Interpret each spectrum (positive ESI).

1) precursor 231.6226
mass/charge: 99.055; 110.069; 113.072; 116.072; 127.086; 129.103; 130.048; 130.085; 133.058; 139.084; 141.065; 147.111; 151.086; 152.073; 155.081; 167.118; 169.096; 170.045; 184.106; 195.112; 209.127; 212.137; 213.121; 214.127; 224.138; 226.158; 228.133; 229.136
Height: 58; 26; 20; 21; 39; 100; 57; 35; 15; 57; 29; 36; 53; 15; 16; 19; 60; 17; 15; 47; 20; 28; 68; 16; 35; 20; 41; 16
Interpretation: Unassigned. It comes off at 58 s.

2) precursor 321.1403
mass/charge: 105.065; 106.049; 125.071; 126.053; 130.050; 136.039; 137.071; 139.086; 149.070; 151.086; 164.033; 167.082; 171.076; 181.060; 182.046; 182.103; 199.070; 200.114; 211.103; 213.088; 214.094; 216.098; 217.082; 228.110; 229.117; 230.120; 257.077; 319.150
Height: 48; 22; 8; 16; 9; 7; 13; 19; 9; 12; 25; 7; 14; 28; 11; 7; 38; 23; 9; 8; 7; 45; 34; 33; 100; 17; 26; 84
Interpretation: Low-mass fragments fit 171.076 C7H11N2O3+, 151.086 C8H11N2O+, 137.071 C7H9N2O+, 130.050 C5H8NO3+, 125.071 C6H9N2O+, 106.049 C3H8NO3+, 105.065 C3H9N2O2+. It comes off at 58 s.

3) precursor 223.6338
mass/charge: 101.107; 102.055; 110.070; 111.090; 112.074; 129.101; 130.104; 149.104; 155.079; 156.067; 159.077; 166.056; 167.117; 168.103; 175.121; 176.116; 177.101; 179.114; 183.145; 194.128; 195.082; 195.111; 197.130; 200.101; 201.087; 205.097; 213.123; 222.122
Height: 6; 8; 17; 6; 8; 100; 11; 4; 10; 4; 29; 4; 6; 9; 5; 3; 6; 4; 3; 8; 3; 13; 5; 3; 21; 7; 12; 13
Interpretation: Unknown. It comes off at 60 s.

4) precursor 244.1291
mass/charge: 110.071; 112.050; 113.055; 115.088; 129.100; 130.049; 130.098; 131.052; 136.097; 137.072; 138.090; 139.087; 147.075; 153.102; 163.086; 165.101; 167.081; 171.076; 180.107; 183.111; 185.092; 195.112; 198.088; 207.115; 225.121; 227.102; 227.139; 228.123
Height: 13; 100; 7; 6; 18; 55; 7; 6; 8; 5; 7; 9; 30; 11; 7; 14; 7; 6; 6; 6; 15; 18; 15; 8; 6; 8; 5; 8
label: C5H8N3+; C4H6N3O+; -; -; -; C5H8NO3+; -; -; C5H14NO3+; -; C8H12NO+; -; C5H11N2O3+ loss of C5H7NO; C8H13N2O+ loss of C2H5NO3; C9H11N2O+ loss of CH7NO3; C9H13N2O+ loss of CH5NO3; C8H11N2O2+ loss of C2H7NO2; C7H11N2O3+ loss of C3H7NO; -; C9H15N2O2+ loss of CH3NO2; C8H13N2O3+ loss of C2H5NO; -; -; -; -; C10H15N2O4+ loss of NH3; -; -
Interpretation: [M+H]+ of C10H17N3O4; probably Pro-Gln, NC(=O)CCC(NC(=O)C1CCCN1)C(=O)O or a near isomer. Class: Carboxylic acids and derivatives. This scan alone may not settle the call. It comes off at 62 s.
Structure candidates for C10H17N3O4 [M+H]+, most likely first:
- 0.41 Pro-Gln, NC(=O)CCC(NC(=O)C1CCCN1)C(=O)O
- 0.59 something else

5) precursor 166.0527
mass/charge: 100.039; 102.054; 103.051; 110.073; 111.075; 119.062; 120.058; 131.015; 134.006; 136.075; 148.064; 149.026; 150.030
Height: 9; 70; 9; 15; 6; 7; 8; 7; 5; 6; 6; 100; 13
label: C4H6NO2+ loss of CH6OS; C4H8NO2+ loss of CH4OS; -; -; -; -; -; C5H7O2S+ loss of H2O + NH3; -; -; -; C5H9O3S+ loss of NH3; -
Interpretation: [M+H]+ of C5H11NO3S; best candidate, uncertain: Methionine sulfoxide, C[S+]([O-])CCC(N)C(=O)O. It comes off at 64 s.
Structure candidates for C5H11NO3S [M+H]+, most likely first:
- 0.51 Methionine sulfoxide, C[S+]([O-])CCC(N)C(=O)O
- 0.03 2-amino-4-methylsulfanyloxybutanoic acid, CSOCCC(N)C(=O)O
- 0.46 something else

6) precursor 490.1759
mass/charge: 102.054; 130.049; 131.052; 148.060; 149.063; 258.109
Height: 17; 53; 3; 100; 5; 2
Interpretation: Likely magnesium adduct ion: MgC17H30N4O11+. It comes off at 67 s.

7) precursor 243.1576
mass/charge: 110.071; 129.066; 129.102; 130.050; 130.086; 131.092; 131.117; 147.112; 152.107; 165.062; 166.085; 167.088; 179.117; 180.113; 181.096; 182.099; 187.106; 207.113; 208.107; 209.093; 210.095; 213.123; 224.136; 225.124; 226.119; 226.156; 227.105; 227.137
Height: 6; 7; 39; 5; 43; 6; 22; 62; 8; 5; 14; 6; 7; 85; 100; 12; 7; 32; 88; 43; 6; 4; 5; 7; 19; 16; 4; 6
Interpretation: Not annotated. It comes off at 68 s.

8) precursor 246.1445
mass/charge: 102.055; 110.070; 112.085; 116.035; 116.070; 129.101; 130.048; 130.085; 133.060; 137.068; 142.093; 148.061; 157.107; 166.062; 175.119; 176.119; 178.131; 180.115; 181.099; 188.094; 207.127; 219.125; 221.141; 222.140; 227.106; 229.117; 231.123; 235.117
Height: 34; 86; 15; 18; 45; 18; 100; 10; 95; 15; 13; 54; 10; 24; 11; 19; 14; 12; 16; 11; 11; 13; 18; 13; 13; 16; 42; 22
label: C4H8NO2+; C5H8N3+; -; -; C5H10NO2+; C6H13N2O+; -; -; C4H9N2O3+; -; -; C5H10NO4+ loss of C5H10N2; -; C9H10O3+•; -; -; -; -; -; -; -; -; -; -; -; C10H17N2O4+ loss of NH3; -; -
Interpretation: Ion C10H20N3O4+, likely [M+H]+ of C10H19N3O4; structure open. This scan alone may not settle the call. It comes off at 69 s.

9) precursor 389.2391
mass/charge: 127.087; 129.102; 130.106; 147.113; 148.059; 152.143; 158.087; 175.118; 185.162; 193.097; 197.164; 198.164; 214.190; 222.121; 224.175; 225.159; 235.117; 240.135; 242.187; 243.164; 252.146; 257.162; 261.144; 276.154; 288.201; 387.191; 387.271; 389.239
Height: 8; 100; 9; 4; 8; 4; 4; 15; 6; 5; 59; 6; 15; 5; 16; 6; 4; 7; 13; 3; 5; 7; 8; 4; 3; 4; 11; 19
label: C6H11N2O+; C6H13N2O+; -; -; C5H10NO4+; C10H18N+; -; C6H15N4O2+; -; C10H13N2O2+; C11H21N2O+; -; C11H24N3O+; -; C12H22N3O+; C12H21N2O2+; C10H19O6+; -; -; -; -; -; C11H21N2O5+; C11H22N3O5+; -; -; -; C17H33N4O6+ (precursor)
Interpretation: [M+H]+ of C17H32N4O6; a weak lead is Lys-Ile-Glu, CCC(C)C(NC(=O)C(N)CCCCN)C(=O)NC(CCC(=O)O)C(=O)O or something close to it. Class: Polypeptides. It comes off at 70 s.
Structure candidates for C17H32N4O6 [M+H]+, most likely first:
- 0.08 Lys-Leu-Glu, CC(C)CC(NC(=O)C(N)CCCCN)C(=O)NC(CCC(=O)O)C(=O)O
- 0.06 Lys-Ile-Glu, CCC(C)C(NC(=O)C(N)CCCCN)C(=O)NC(CCC(=O)O)C(=O)O
- 0.86 something else

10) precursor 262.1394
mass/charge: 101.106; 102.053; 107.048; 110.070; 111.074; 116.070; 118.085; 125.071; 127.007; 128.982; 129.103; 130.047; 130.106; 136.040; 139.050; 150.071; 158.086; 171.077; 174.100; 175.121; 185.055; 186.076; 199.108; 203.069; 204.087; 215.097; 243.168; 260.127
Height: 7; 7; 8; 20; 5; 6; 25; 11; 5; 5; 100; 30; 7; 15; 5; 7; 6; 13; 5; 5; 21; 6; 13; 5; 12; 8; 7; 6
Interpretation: Best ion formula, uncertain: C10H20N3O5+. This scan alone may not settle the call. It comes off at 70 s.

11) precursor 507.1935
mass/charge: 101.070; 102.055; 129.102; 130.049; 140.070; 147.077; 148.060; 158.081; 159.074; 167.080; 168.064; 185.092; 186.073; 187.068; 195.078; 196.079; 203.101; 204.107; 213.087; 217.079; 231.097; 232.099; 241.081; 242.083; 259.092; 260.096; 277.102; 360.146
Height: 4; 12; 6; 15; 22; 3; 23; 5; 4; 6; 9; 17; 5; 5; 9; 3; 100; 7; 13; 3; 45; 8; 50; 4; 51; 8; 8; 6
label: -; C4H8NO2+; C6H13N2O+; C5H8NO3+; C7H10NO2+; -; C5H10NO4+; C7H12NO3+; -; C8H11N2O2+; C8H10NO3+; C8H13N2O3+; -; -; -; -; C8H15N2O4+; -; C9H13N2O4+; -; C9H15N2O5+; -; C10H13N2O5+; -; C10H15N2O6+; -; C10H17N2O7+; -
Interpretation: Ion C19H31N4O12+, likely [M+H]+ of C19H30N4O12; structure open. It comes off at 73 s.
Structure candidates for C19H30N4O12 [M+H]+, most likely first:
- 0.13 CC(O)C(N)C(=O)NC(CCC(=O)O)C(=O)NC(CCC(=O)O)C(=O)NC(CCC(=O)O)C(=O)O (in silico)
- 0.87 something else

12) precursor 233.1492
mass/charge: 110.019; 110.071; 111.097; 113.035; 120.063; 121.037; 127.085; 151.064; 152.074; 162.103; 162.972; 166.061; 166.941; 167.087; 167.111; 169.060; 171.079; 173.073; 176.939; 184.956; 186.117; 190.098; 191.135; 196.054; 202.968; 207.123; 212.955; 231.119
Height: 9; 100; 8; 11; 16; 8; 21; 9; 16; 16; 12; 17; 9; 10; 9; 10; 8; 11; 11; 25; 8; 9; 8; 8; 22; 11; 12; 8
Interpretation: Best ion formula, uncertain: C10H21N2O4+. This scan alone may not settle the call. Much of the strong signal is not assigned to this ion. It comes off at 76 s.

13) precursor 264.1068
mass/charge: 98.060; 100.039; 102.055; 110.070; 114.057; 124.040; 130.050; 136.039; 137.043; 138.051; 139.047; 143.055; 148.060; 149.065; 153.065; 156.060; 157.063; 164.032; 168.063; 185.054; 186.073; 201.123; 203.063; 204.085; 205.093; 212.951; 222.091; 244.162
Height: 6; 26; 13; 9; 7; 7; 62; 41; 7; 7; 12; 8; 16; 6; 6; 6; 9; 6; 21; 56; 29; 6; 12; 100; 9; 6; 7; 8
label: C5H8NO+; C4H6NO2+; C4H8NO2+; -; -; C6H6NO2+; C5H8NO3+; C7H6NO2+; -; -; -; -; C5H10NO4+; -; -; -; -; -; -; -; -; -; -; C8H14NO5+ loss of C2H4O2; -; -; -; -
Interpretation: Ion C10H18NO7+, likely [M+H]+ of C10H17NO7; structure open. This scan alone may not settle the call. It comes off at 82 s.

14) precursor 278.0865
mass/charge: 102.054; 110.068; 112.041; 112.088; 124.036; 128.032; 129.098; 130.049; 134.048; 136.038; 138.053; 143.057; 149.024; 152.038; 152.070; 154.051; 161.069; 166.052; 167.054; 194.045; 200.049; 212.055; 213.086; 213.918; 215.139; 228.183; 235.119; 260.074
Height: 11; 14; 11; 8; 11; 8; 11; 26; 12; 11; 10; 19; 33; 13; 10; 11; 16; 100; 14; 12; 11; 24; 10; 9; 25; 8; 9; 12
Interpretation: The ion is C10H16NO8+. Another ion of the same compound would help confirm this. It comes off at 94 s.

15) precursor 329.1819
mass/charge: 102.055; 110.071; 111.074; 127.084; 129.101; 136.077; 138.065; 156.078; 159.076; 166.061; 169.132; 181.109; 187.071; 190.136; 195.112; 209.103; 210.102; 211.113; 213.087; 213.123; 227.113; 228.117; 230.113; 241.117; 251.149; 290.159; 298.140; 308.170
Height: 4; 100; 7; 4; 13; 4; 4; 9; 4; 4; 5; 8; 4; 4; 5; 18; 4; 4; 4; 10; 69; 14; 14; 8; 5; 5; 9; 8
label: C4H8NO2+; C5H8N3+; -; -; -; -; -; -; -; C7H8N3O2+; -; -; C7H11N2O4+; -; C10H15N2O2+; C9H13N4O2+; -; -; -; C10H17N2O3+; C9H15N4O3+; -; C9H16N3O4+ loss of C5H9NO; C11H17N2O4+ loss of C3H8N2O; C12H19N4O2+ loss of C2H6O3; -; -; -
Interpretation: Best ion formula, uncertain: C14H25N4O5+. Another ion of the same compound would help confirm this. It comes off at 94 s.

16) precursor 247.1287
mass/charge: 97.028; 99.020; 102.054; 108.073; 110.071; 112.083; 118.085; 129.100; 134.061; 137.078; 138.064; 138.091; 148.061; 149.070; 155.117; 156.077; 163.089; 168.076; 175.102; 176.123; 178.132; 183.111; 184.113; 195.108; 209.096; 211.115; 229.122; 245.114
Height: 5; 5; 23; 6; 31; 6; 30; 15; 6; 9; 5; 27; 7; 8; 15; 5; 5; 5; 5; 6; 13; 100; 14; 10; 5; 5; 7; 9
label: C5H5O2+; -; C4H8NO2+; -; -; -; -; -; -; -; -; C8H12NO+; -; C8H9N2O+ loss of C2H10O4; C8H15N2O+ loss of C2H4O4; -; -; -; -; -; -; C9H15N2O2+ loss of CH2O2 + H2O; -; -; -; -; -; -
Interpretation: Ion C10H19N2O5+, likely [M+H]+ of C10H18N2O5; structure open. Class: Carboxylic acids and derivatives. It comes off at 96 s.
Structure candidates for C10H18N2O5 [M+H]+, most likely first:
- 0.14 gamma-glutamylvaline, CC(C)C(NC(=O)CCC(N)C(=O)O)C(=O)O
- 0.06 H-glu-val-oh, CC(C)C(NC(=O)C(N)CCC(=O)O)C(=O)O
- 0.80 something else

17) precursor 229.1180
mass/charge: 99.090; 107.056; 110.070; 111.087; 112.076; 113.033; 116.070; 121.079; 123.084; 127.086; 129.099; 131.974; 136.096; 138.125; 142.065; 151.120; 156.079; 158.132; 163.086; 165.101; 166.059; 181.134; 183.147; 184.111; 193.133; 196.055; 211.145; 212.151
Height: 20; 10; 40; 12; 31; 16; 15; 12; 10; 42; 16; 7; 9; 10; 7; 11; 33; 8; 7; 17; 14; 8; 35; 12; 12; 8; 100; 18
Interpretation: The ion is C10H17N2O4+. Another ion of the same compound would help confirm this. Much of the strong signal is not assigned to this ion. It comes off at 96 s.

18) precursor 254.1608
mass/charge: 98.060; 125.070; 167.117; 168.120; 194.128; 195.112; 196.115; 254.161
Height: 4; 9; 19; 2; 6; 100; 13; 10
label: -; C6H9N2O+; C9H15N2O+ loss of C2H5N3O; -; C10H16N3O+ loss of CH4N2O; C10H15N2O2+ loss of CH5N3; -; C11H20N5O2+ (precursor)
Interpretation: [M+H]+ of C11H19N5O2; a weak lead is Verpacamide A, NC(N)=NCCCC1NC(=O)C2CCCN2C1=O or something close to it. Class: Carboxylic acids and derivatives. It comes off at 97 s.
Structure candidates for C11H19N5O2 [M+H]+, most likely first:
- 0.59 Verpacamide A, NC(N)=NCCCC1NC(=O)C2CCCN2C1=O
- 0.41 something else

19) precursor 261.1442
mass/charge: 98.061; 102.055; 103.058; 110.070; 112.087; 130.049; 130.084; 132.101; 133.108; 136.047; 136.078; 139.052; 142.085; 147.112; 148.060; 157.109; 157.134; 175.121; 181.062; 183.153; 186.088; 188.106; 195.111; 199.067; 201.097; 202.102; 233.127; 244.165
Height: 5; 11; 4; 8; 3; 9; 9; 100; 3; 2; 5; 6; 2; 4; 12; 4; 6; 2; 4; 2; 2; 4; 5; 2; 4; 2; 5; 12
label: -; C4H8NO2+; -; -; -; C5H8NO3+; -; C6H14NO2+; -; -; -; -; -; C6H15N2O2+; C5H10NO4+; -; C8H17N2O+; -; -; -; -; -; C10H15N2O2+ loss of CH6O3; -; -; -; -; -
Interpretation: Ion C11H21N2O5+, likely [M+H]+ of C11H20N2O5; structure open. Class: Carboxylic acids and derivatives. It comes off at 98 s.
Structure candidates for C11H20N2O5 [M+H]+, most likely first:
- 0.08 gamma-Glu-Ile, CCC(C)C(NC(=O)CCC(N)C(=O)O)C(=O)O
- 0.06 gamma-Glutamylleucine, CC(C)CC(NC(=O)CCC(N)C(=O)O)C(=O)O
- 0.86 something else

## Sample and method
Mass spectrometer: maXis
Time: day 11
Medium: BHI broth, anaerobic
Extract: methanol-water (4:1)
Run type: medium control
Data set: C.acnes and S.aureus BHI coculture
MassIVE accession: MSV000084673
